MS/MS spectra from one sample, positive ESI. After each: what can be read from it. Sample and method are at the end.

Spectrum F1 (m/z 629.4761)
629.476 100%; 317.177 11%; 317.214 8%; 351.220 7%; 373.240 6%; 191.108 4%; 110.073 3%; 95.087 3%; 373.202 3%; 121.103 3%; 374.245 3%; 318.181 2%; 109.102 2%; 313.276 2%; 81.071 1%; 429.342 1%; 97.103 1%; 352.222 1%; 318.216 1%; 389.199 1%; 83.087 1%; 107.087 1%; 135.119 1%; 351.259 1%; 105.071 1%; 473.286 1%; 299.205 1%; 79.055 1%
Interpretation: Best ion formula, uncertain: C37H66NaO6+. Elutes at 6.5 min.

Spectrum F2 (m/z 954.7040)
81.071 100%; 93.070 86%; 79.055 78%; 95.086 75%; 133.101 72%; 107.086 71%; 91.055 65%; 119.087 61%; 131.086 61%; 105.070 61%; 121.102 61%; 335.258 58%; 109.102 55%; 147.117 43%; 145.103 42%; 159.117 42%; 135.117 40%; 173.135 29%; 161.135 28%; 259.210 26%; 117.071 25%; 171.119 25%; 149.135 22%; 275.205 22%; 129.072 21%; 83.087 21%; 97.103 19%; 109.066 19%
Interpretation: Small ions: 159.117 C12H15+, 147.117 C11H15+, 135.117 C10H15+, 133.101 C10H13+, 131.086 C10H11+, 109.102 C8H13+, 107.086 C8H11+, 105.070 C8H9+, 95.086 C7H11+, 93.070 C7H9+, 91.055 C7H7+, 81.071 C6H9+, 79.055 C6H7+. Commonly read as 91.055 (benzyl or tropylium), though other structures fit. Elutes at 6.7 min.

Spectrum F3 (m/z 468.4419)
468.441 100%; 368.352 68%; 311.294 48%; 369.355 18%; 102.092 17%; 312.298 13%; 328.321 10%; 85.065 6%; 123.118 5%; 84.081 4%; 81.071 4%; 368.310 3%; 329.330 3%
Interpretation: Tentatively CCCCCCCCCCCCCCCCCC(=O)OCCN1C(C)(C)CC(O)CC1(C)C or a related isomer (C29H57NO3, [M+H]+). Class: Fatty Acyls. Estimated probability 0.62. Elutes at 6.7 min.
Assigned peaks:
- m/z 81.071 C6H9+
- m/z 84.081 C5H10N+
- m/z 85.065 C5H9O+
- m/z 102.092 C5H12NO+
- m/z 311.294 C20H39O2+ (loss of C9H19NO)
- m/z 328.321 C20H42NO2+ (loss of C9H16O)
- m/z 368.352 C23H46NO2+ (loss of C6H12O)
- m/z 468.441 C29H58NO3+ precursor
Ranked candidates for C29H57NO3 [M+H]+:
- CCCCCCCCCCCCCCCCCC(=O)OCCN1C(C)(C)CC(O)CC1(C)C (62%)
- other (38%)

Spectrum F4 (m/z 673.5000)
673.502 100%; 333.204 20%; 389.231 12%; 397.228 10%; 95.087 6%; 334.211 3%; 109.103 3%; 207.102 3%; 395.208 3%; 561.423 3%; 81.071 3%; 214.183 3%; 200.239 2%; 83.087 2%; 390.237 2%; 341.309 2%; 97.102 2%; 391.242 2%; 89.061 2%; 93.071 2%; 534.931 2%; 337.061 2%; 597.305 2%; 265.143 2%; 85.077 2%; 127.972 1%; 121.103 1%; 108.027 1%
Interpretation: Best ion formula, uncertain: C39H70NaO7+. A better scan would help confirm this. Estimated probability 0.67. Elutes at 6.6 min.
Assigned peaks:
- m/z 81.071 C6H9+
- m/z 83.087 C6H11+
- m/z 93.071 C7H9+
- m/z 95.087 C7H11+
- m/z 97.102 C7H13+
- m/z 207.102 C12H15O3+
- m/z 265.143 C15H21O4+
- m/z 333.204 C18H30NaO4+
- m/z 389.231 C21H34NaO5+
- m/z 673.502 C39H70NaO7+ precursor

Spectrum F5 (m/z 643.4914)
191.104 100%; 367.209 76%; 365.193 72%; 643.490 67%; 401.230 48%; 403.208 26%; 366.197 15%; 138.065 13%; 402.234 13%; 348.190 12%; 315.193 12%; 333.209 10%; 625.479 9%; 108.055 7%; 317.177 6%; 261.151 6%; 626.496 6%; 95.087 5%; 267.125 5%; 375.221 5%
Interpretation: Tentative formulas, best first: C35H67N2O8+ 0.28; C38H68NaO6+ 0.10. Elutes at 6.5 min.

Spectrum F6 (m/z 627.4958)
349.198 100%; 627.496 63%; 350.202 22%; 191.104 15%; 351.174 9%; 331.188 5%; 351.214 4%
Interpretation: Best ion formula, uncertain: C38H68NaO5+. Elutes at 6.7 min.
Assigned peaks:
- m/z 191.104 C10H16NaO2+
- m/z 331.188 C18H28NaO4+
- m/z 349.198 C18H30NaO5+
- m/z 351.214 C18H32NaO5+
- m/z 627.496 C38H68NaO5+ precursor

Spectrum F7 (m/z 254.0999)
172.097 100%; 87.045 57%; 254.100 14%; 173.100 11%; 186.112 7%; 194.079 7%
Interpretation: [M+Na]+ of C10H17NO5; best candidate, uncertain: 2-[acetyl(2-acetyloxyethyl)amino]ethyl acetate, CC(=O)OCCN(CCOC(C)=O)C(C)=O. Class: Carboxylic acids and derivatives. Estimated probability 0.65. Elutes at 6.7 min.
Assigned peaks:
- m/z 87.045 C4H7O2+ (loss of C6H10NNaO3)
- m/z 172.097 C8H14NO3+ (loss of C2H3NaO2)
- m/z 186.112 C9H16NO3+ (loss of CHNaO2)
- m/z 194.079 C8H13NNaO3+ (loss of C2H4O2)
- m/z 254.100 C10H17NNaO5+ precursor
Ranked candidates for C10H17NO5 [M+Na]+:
- 2-[acetyl(2-acetyloxyethyl)amino]ethyl acetate, CC(=O)OCCN(CCOC(C)=O)C(C)=O (65%)
- other (35%)

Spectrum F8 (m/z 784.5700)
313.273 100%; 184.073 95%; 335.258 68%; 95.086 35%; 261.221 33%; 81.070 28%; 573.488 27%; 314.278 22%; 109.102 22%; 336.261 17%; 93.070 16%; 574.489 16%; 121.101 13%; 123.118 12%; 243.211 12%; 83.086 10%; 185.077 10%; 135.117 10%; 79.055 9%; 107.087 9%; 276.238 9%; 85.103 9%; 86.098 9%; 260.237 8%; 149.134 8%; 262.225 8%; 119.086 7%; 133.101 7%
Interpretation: Small ions: 135.117 C10H15+, 133.101 C10H13+, 119.086 C9H11+, 109.102 C8H13+, 95.086 C7H11+, 93.070 C7H9+, 83.086 C6H11+, 81.070 C6H9+, 79.055 C6H7+. Elutes at 6.6 min.

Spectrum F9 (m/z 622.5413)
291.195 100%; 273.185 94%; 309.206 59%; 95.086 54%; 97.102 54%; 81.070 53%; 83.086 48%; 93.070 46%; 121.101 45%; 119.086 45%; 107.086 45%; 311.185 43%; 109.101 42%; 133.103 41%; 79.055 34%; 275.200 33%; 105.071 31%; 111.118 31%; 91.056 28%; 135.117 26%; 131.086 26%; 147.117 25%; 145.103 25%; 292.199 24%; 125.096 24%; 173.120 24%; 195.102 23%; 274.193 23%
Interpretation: Best ion formula, uncertain: C38H72NO5+. Estimated probability 0.84. Elutes at 6.7 min.
Assigned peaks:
- m/z 79.055 C6H7+
- m/z 81.070 C6H9+
- m/z 83.086 C6H11+
- m/z 93.070 C7H9+
- m/z 95.086 C7H11+
- m/z 97.102 C7H13+
- m/z 107.086 C8H11+
- m/z 109.101 C8H13+
- m/z 119.086 C9H11+
- m/z 125.096 C8H13O+
- m/z 131.086 C10H11+
- m/z 135.117 C10H15+
- m/z 147.117 C11H15+
- m/z 173.120 C12H15N+•
- m/z 195.102 C11H15O3+
- m/z 273.185 C18H25O2+
- m/z 274.193 C18H26O2+•
- m/z 275.200 C18H27O2+
- m/z 291.195 C18H27O3+
- m/z 309.206 C18H29O4+
- m/z 311.185 C17H27O5+

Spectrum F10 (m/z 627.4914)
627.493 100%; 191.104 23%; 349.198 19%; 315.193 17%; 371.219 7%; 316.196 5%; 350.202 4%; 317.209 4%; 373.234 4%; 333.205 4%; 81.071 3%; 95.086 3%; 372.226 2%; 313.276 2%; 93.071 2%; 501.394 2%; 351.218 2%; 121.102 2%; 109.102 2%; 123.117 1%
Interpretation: Small ions: 109.102 C8H13+, 95.086 C7H11+, 93.071 C7H9+, 81.071 C6H9+. Elutes at 6.6 min.

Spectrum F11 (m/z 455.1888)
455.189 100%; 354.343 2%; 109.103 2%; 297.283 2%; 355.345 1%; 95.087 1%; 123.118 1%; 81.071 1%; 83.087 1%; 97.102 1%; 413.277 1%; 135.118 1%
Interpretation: Ion formula C20H32NaO10+; adduct and structure open. Another ion of the same compound would help confirm this. Elutes at 6.6 min.

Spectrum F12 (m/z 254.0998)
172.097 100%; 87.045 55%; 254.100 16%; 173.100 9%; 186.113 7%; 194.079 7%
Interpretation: [M+Na]+ of C10H17NO5; best candidate, uncertain: 2-[acetyl(2-acetyloxyethyl)amino]ethyl acetate, CC(=O)OCCN(CCOC(C)=O)C(C)=O. Class: Carboxylic acids and derivatives. Estimated probability 0.65. Elutes at 6.5 min.
Assigned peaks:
- m/z 87.045 C4H7O2+ (loss of C6H10NNaO3)
- m/z 172.097 C8H14NO3+ (loss of C2H3NaO2)
- m/z 186.113 C9H16NO3+ (loss of CHNaO2)
- m/z 194.079 C8H13NNaO3+ (loss of C2H4O2)
- m/z 254.100 C10H17NNaO5+ precursor
Ranked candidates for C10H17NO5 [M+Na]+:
- 2-[acetyl(2-acetyloxyethyl)amino]ethyl acetate, CC(=O)OCCN(CCOC(C)=O)C(C)=O (65%)
- other (35%)

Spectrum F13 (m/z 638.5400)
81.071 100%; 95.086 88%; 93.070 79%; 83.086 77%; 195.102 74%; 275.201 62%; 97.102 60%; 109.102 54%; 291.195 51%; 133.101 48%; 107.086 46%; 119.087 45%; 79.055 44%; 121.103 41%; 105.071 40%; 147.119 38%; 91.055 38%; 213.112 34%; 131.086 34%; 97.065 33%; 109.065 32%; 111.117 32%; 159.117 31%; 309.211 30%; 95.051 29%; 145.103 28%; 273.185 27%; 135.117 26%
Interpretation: Small ions: 159.117 C12H15+, 135.117 C10H15+, 133.101 C10H13+, 131.086 C10H11+, 111.117 C8H15+, 109.102 C8H13+, 109.065 C7H9O+, 107.086 C8H11+, 97.102 C7H13+, 97.065 C6H9O+, 95.086 C7H11+, 93.070 C7H9+, 91.055 C7H7+, 83.086 C6H11+, 81.071 C6H9+, 79.055 C6H7+. Commonly read as 91.055 (benzyl or tropylium), though other structures fit. Elutes at 6.5 min.

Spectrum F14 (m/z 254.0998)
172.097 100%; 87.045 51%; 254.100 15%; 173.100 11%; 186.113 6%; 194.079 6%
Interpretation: [M+Na]+ of C10H17NO5; best candidate, uncertain: 2-[acetyl(2-acetyloxyethyl)amino]ethyl acetate, CC(=O)OCCN(CCOC(C)=O)C(C)=O. Class: Carboxylic acids and derivatives. Estimated probability 0.65. Elutes at 6.6 min.
Assigned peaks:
- m/z 87.045 C4H7O2+ (loss of C6H10NNaO3)
- m/z 172.097 C8H14NO3+ (loss of C2H3NaO2)
- m/z 186.113 C9H16NO3+ (loss of CHNaO2)
- m/z 194.079 C8H13NNaO3+ (loss of C2H4O2)
- m/z 254.100 C10H17NNaO5+ precursor
Ranked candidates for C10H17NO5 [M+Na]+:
- 2-[acetyl(2-acetyloxyethyl)amino]ethyl acetate, CC(=O)OCCN(CCOC(C)=O)C(C)=O (65%)
- other (35%)

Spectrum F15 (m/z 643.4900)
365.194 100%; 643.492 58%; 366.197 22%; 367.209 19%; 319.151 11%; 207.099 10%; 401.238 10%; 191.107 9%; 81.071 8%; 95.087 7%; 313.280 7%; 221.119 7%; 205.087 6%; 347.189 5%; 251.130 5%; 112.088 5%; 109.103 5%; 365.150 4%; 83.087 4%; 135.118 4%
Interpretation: Small ions: 81.071 C6H9+. Tentative formulas, best first: C35H67N2O8+ 0.22. Elutes at 6.6 min.

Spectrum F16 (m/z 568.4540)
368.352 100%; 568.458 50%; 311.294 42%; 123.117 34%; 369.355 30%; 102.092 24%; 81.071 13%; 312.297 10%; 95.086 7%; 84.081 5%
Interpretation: Likely formula C33H61NO6 ([M+H]+, ion C33H62NO6+). Estimated probability 0.84. Elutes at 6.5 min.
Assigned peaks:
- m/z 81.071 C6H9+
- m/z 84.081 C5H10N+
- m/z 95.086 C7H11+
- m/z 102.092 C5H12NO+
- m/z 311.294 C20H39O2+
- m/z 368.352 C23H46NO2+
- m/z 568.458 C33H62NO6+ precursor
Ranked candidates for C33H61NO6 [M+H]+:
- CCCCCCCCCCCCCCCCCC(=O)OCCN1C(C)(C)CC(OC(=O)CCC(=O)O)CC1(C)C (in silico) (21%)
- other (79%)

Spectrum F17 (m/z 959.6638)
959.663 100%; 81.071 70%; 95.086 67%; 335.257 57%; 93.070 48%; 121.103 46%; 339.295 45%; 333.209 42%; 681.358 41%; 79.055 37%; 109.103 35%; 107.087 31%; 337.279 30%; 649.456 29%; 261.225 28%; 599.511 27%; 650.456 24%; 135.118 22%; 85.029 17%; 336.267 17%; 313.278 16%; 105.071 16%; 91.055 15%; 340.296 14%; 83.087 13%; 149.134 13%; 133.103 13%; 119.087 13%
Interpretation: Small ions: 135.118 C10H15+, 119.087 C9H11+, 95.086 C7H11+, 93.070 C7H9+, 91.055 C7H7+, 85.029 C4H5O2+, 83.087 C6H11+, 81.071 C6H9+. Commonly read as 91.055 (benzyl or tropylium), though other structures fit. Elutes at 6.6 min.

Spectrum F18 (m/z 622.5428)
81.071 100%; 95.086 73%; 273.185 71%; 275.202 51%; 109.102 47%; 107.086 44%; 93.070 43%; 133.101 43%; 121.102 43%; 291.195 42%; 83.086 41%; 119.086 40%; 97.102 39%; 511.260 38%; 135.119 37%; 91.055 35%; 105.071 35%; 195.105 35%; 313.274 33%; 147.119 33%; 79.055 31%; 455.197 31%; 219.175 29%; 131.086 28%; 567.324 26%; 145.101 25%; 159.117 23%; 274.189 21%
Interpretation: Best ion formula, uncertain: C38H72NO5+. Estimated probability 0.84. Elutes at 6.6 min.
Assigned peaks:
- m/z 79.055 C6H7+
- m/z 81.071 C6H9+
- m/z 83.086 C6H11+
- m/z 91.055 C7H7+
- m/z 93.070 C7H9+
- m/z 95.086 C7H11+
- m/z 97.102 C7H13+
- m/z 107.086 C8H11+
- m/z 109.102 C8H13+
- m/z 119.086 C9H11+
- m/z 131.086 C10H11+
- m/z 133.101 C10H13+
- m/z 145.101 C11H13+
- m/z 159.117 C12H15+
- m/z 195.105 C14H13N+•
- m/z 219.175 C15H23O+
- m/z 273.185 C18H25O2+
- m/z 275.202 C18H27O2+
- m/z 291.195 C18H27O3+
- m/z 313.274 C19H37O3+

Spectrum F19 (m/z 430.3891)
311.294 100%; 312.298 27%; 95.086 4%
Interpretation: Tentatively bis(2-hydroxyethyl)-methyl-(2-octadecanoyloxyethyl)azanium, CCCCCCCCCCCCCCCCCC(=O)OCC[N+](C)(CCO)CCO or a related isomer (C25H52NO4, [M]+). Estimated probability 0.62. Elutes at 6.5 min.
Assigned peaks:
- m/z 95.086 C7H11+
- m/z 311.294 C20H39O2+ (loss of C5H13NO2)
Ranked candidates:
- bis(2-hydroxyethyl)-methyl-(2-octadecanoyloxyethyl)azanium, CCCCCCCCCCCCCCCCCC(=O)OCC[N+](C)(CCO)CCO as [M]+ (62%)
- 2-(2-prop-2-enoxyethoxy)ethyl octadecanoate, C=CCOCCOCCOC(=O)CCCCCCCCCCCCCCCCC as [M+NH4]+ (4%)
- 2-[2-[2-(methylamino)ethoxy]ethoxy]ethyl octadecanoate, CCCCCCCCCCCCCCCCCC(=O)OCCOCCOCCNC as [M+H]+ (3%)
- other (31%)

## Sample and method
Species: Zea mays
MS platform: Q-Exactive
This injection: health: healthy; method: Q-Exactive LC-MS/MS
Project: 3D-Maize I
